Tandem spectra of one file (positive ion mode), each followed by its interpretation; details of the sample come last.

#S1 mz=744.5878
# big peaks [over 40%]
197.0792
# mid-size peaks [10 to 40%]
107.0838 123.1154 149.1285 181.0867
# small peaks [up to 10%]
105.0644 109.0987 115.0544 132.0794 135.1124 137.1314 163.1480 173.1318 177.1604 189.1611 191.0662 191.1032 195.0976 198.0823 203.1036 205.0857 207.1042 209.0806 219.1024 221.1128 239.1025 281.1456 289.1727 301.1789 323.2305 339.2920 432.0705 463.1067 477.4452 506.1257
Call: Likely formula C42H79O7P ([M+NH4]+, ion C42H83NO7P+). (p = 0.72). It comes off at 24.9 min.

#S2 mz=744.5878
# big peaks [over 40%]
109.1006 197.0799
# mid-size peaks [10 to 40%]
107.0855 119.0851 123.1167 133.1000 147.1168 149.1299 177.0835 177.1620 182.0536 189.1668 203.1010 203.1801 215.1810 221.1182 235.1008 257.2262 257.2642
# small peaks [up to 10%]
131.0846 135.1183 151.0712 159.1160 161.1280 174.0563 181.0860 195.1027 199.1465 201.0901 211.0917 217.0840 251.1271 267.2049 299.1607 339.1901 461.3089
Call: Main product ions: 257.2262 C19H29+, 197.0799 C10H13O4+, 109.1006 C8H13+, 107.0855 C8H11+. Tentative composition C42H83NO7P+. Class: Glycerophospholipids. (p = 0.57). It comes off at 24.8 min.

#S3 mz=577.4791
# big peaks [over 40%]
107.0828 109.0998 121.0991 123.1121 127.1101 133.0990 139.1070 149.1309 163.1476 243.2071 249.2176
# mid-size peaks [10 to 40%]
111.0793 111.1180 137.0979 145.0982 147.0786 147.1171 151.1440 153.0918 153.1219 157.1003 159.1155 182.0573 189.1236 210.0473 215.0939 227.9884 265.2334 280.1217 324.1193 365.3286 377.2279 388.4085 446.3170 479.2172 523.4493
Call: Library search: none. No confident formula. Fragments with one fitting formula: 163.1476 C12H19+, 157.1003 C12H13+. It comes off at 24.7 min.

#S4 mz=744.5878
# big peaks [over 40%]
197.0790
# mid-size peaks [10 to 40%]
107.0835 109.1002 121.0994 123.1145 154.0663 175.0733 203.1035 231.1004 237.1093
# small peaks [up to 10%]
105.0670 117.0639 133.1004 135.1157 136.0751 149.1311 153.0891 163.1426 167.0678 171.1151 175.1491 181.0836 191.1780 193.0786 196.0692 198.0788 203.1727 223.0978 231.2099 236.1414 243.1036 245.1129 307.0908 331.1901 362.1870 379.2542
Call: Tentative composition C42H83NO7P+. This scan alone may not settle the call. It comes off at 24.7 min.

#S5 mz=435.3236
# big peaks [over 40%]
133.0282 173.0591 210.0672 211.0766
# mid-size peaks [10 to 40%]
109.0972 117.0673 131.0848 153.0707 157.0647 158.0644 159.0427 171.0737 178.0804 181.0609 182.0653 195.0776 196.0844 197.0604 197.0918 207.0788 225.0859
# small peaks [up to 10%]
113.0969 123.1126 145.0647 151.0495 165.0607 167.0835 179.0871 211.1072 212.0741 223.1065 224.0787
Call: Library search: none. Ranked ion formulas (unconfirmed): C30H43O2+ (score 0.27, explains 32%). Fragments with one fitting formula: 131.0848 C10H11+. It comes off at 24.9 min.

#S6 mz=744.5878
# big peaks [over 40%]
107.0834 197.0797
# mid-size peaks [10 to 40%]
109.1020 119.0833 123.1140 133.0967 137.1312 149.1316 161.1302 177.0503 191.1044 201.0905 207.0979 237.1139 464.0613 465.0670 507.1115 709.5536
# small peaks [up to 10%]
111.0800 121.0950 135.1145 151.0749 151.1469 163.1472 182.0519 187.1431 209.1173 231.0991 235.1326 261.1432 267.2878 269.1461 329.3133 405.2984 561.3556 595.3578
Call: Tentative composition C42H83NO7P+. This scan alone may not settle the call. It comes off at 25.0 min.

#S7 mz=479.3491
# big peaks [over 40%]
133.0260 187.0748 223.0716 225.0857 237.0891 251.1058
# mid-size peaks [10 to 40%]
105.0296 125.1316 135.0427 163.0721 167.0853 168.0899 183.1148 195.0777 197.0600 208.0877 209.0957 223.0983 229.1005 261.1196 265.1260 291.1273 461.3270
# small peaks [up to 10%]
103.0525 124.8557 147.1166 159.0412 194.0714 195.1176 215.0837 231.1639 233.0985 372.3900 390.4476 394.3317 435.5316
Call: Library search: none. No confident formula. Fragments with one fitting formula: 167.0853 C13H11+, 147.1166 C11H15+, 125.1316 C9H17+. It comes off at 24.7 min.

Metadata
Source given for the study: Environmental
Acquired on: Agilent 6545 LC/Q-TOF
Study design: Ex vivo communities derived from human microbiome samples were incubated with a range of drugs to study microbial drug metabolism. Runs cover drug incubations in several donor communities and in GAM medium with each drug.
Treatment: Clofazimine
Medium: GAM medium
Title: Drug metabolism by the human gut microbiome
